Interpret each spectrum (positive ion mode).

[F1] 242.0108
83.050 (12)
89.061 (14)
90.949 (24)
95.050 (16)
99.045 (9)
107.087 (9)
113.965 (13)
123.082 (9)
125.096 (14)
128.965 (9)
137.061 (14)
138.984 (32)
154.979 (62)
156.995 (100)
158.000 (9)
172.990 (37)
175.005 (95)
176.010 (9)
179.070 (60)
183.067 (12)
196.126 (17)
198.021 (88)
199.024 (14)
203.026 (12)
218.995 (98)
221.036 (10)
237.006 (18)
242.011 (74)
Probably not a sample metabolite as such: iron adduct ion, FeC8H12NO4+. Confidence 0.91. Elutes at 54 s.

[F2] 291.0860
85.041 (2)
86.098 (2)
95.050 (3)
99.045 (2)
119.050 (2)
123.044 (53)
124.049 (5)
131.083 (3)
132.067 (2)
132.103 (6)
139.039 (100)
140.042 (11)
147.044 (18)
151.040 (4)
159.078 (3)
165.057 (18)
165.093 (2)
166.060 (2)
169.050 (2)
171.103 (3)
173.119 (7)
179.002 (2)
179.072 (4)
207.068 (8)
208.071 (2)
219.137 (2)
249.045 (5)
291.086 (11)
Ion C15H15O6+, likely [M+H]+ of C15H14O6; structure open. A better scan would help confirm this. Confidence 0.84. Elutes at 56 s.
Peak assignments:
  123.044: C7H7O2+
  139.039: C7H7O3+
  147.044: C9H7O2+
  291.086: precursor
Ranked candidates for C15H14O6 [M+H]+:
  epicatechin, Oc1cc(O)c2c(c1)OC(c1ccc(O)c(O)c1)C(O)C2, p=32%
  2-(2,3-dihydroxyphenyl)-3,4-dihydro-2H-chromene-3,5,7-triol, Oc1cc(O)c2c(c1)OC(c1cccc(O)c1O)C(O)C2, p=4%
  not listed, p=64%

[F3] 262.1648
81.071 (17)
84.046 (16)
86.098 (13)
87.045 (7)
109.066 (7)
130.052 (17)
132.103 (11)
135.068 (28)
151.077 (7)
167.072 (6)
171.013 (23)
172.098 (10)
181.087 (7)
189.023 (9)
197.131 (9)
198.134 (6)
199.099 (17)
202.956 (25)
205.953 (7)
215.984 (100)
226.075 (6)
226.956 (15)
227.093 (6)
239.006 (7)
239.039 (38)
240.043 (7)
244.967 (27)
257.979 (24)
Ion formula C12H24NO5+; adduct and structure open. A better scan would help confirm this. Some main peaks are unassigned, so the spectrum may be mixed. Elutes at 44 s.

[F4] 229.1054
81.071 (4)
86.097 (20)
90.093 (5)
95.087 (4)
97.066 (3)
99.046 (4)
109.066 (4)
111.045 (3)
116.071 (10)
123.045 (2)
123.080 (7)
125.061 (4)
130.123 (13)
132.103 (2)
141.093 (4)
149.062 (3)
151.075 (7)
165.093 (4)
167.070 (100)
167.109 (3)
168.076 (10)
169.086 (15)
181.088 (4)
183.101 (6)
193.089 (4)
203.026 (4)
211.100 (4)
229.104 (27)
Low-mass fragments fit 123.080 C8H11O+, 86.097 C5H12N+. Elutes at 53 s.

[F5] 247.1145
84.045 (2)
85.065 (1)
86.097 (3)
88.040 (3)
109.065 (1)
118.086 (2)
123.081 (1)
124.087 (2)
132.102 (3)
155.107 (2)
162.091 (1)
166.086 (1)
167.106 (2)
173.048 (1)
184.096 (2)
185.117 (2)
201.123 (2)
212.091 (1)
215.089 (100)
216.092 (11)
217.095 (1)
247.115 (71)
Tentative formulas, best first: C15H19OS+ 0.12. Precursor loses CH4O to 215.089. Elutes at 44 s.

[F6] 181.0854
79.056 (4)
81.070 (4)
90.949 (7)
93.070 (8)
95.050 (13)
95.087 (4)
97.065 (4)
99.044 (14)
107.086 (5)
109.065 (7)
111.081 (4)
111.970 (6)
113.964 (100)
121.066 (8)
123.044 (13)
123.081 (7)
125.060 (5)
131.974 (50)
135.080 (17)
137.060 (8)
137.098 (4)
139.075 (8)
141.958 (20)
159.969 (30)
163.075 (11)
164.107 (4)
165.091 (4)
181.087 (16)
Tentative composition C10H13O3+. Some main peaks are unassigned, so the spectrum may be mixed. Elutes at 45 s.

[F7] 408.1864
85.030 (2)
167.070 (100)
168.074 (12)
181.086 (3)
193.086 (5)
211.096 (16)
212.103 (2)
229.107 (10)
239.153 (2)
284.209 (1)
[M+NH4]+ of C17H26O10; a weak lead is COc1cc(CC(O)CO)cc(OC)c1OC1OC(CO)C(O)C(O)C1O or something close to it. Confidence 0.53. Elutes at 47 s.
Peak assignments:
  167.070: C9H11O3+
  193.086: C11H13O3+
  211.096: C11H15O4+
  229.107: C11H17O5+
Ranked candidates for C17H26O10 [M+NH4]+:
  COc1cc(CC(O)CO)cc(OC)c1OC1OC(CO)C(O)C(O)C1O, p=53%
  Todatriol glucoside, COc1cc(CC(O)COC2OC(CO)C(O)C(O)C2O)cc(O)c1OC, p=10%
  COc1cc(CC(O)COC2OC(CO)C(O)C(O)C2O)cc(OC)c1O, p=6%
  not listed, p=31%

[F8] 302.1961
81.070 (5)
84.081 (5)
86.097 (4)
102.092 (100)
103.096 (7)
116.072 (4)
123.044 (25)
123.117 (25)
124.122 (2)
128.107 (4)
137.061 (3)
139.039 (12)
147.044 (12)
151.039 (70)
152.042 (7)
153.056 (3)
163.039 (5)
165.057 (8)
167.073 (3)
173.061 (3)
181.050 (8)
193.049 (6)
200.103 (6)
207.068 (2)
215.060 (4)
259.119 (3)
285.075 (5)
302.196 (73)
[M+H]+ of C15H27NO5, probably CC1(C)CC(OC(=O)CCC(=O)O)CC(C)(C)N1CCO. Confidence 0.70. Elutes at 45 s.
Peak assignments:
  81.070: C6H9+
  84.081: C5H10N+ tetrahydropyridinium (piperidine type)
  86.097: C5H12N+
  102.092: C5H12NO+
  123.044: C7H7O2+
  123.117: C9H15+
  139.039: C7H7O3+
  147.044: C9H7O2+
  151.039: C8H7O3+
  163.039: C9H7O3+
  302.196: precursor
Ranked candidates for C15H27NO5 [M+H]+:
  CC1(C)CC(OC(=O)CCC(=O)O)CC(C)(C)N1CCO, p=70%
  not listed, p=30%

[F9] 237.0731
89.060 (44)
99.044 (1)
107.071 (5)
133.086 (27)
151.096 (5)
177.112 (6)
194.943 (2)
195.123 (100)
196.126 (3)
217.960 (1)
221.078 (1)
Tentative composition C10H14NaO5+. This ion alone may not settle the call. Some main peaks are unassigned, so the spectrum may be mixed. Elutes at 49 s.

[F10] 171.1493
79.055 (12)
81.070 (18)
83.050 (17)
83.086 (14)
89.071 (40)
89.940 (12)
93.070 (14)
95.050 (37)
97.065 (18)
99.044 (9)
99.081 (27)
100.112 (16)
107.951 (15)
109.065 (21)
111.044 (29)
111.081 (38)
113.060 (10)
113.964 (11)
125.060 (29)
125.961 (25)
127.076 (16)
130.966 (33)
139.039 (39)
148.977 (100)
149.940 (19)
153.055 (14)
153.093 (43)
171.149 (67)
Tentative composition C9H19N2O+. A better scan would help confirm this. Some main peaks are unassigned, so the spectrum may be mixed. Elutes at 42 s.

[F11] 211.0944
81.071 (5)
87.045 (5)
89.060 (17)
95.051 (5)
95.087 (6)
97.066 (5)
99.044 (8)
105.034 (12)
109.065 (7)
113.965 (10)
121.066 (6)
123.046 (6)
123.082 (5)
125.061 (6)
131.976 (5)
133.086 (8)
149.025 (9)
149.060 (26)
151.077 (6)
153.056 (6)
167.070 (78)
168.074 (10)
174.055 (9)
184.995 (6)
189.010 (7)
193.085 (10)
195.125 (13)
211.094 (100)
Tentative composition C9H16NaO4+. The call may need more than this one scan. Elutes at 44 s.

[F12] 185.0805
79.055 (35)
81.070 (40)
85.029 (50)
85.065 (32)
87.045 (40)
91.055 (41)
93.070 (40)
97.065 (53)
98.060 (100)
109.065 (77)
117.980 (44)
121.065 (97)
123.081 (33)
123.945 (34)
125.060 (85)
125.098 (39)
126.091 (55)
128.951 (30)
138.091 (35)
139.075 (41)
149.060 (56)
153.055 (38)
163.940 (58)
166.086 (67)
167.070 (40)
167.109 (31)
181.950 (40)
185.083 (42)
Ion C9H13O4+, likely [M+H]+ of C9H12O4; structure open. Confidence 0.77. Elutes at 46 s.
Peak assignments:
  79.055: C6H7+
  81.070: C6H9+
  85.029: C4H5O2+
  85.065: C5H9O+
  87.045: C4H7O2+
  91.055: C7H7+
  93.070: C7H9+
  97.065: C6H9O+
  109.065: C7H9O+
  121.065: C8H9O+
  123.081: C8H11O+
  125.060: C7H9O2+
  139.075: C8H11O2+
  149.060: C9H9O2+
  153.055: C8H9O3+
  167.070: C9H11O3+
  185.083: precursor
Ranked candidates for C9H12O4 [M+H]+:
  Vanylglycol, COc1cc(C(O)CO)ccc1O, p=15%
  not listed, p=85%

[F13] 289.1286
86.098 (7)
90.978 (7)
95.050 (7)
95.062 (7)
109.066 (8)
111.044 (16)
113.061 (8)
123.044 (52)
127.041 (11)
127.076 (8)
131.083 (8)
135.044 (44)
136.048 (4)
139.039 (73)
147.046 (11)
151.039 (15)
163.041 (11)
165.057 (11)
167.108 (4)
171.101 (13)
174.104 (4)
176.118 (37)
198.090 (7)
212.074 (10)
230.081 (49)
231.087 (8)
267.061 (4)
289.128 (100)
Ion C14H17N4O3+, likely [M+H]+ of C14H16N4O3; structure open. Confidence 0.75. Elutes at 48 s.
Peak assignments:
  111.044: C6H7O2+
  123.044: C7H7O2+
  135.044: C8H7O2+
  139.039: C7H7O3+
  151.039: C8H7O3+
  165.057: C12H7N+•
  176.118: C10H14N3+
  230.081: C13H12NO3+
  289.128: precursor

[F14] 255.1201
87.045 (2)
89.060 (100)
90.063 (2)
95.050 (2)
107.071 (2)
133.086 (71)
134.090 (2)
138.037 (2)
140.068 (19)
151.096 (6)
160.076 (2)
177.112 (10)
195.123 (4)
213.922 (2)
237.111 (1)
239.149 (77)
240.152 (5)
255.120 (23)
Low-mass fragments fit 133.086 C6H13O3+, 89.060 C4H9O2+. Elutes at 54 s.

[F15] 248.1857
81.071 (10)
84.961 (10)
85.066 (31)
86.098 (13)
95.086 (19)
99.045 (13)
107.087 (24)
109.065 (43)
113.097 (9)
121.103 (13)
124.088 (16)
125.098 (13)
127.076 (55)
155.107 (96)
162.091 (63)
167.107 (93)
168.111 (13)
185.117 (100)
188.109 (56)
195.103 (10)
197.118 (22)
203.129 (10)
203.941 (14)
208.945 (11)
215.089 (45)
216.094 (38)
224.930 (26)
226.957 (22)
Ion C12H26NO4+, likely [M+NH4]+ of C12H22O4; structure open. Confidence 0.77. Elutes at 48 s.
Peak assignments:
  81.071: C6H9+
  95.086: C7H11+
  99.045: C5H7O2+
  109.065: C7H9O+
  127.076: C7H11O2+
  155.107: C9H15O2+
  167.107: C10H15O2+
  185.117: C10H17O3+

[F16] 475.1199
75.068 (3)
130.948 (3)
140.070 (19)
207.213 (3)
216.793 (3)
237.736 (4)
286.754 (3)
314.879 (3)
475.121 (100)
Ion formula C21H24NaO11+; adduct and structure open. This ion alone may not settle the call. Elutes at 55 s.

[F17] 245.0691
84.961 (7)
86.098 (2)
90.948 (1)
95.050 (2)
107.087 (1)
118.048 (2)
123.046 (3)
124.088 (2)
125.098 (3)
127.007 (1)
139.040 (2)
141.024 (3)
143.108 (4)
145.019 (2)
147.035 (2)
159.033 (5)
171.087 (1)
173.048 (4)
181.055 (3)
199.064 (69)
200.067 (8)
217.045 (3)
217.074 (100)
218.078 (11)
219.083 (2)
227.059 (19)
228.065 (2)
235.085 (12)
Likely metal adduct ion. Confidence 0.85. Elutes at 57 s.

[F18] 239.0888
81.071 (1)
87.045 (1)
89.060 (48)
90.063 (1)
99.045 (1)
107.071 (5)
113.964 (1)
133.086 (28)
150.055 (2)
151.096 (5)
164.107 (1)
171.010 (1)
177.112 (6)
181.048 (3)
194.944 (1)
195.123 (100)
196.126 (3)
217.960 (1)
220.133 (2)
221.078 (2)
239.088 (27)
Ion formula C10H16NaO5+; adduct and structure open. This ion alone may not settle the call. Elutes at 43 s.

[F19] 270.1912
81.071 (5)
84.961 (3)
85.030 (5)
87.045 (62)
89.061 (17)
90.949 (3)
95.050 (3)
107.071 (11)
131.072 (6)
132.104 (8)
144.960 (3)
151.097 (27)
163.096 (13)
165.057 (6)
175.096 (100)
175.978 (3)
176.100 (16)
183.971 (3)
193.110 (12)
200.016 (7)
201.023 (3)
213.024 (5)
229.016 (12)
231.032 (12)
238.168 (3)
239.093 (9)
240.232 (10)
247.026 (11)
Ion C11H28NO6+, likely [M+NH4]+ of C11H24O6; structure open. A better scan would help confirm this. Confidence 0.73. Elutes at 43 s.
Peak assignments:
  87.045: C4H7O2+
  107.071: C4H11O3+
  151.097: C6H15O4+
  175.096: C8H15O4+

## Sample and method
Source given for the study: environmental samples
Acquired on: Q Exactive
Setting: roommates apartment
Extract: 50% ethanol swab
Material: surface swab
Data set: MS Human Habitat Group 4
